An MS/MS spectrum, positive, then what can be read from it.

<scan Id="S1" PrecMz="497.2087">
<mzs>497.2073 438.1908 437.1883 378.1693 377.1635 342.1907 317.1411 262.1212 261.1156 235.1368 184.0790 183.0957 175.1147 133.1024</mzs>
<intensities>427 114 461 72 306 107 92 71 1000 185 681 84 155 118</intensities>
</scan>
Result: Neutral losses: C2H4O2 to 437.1883. Small ions: 133.1024 C10H13+. No formula scored well. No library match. RT 4.9 min.

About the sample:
Sample origin: Homo sapiens
Instrument: maXis
Preparation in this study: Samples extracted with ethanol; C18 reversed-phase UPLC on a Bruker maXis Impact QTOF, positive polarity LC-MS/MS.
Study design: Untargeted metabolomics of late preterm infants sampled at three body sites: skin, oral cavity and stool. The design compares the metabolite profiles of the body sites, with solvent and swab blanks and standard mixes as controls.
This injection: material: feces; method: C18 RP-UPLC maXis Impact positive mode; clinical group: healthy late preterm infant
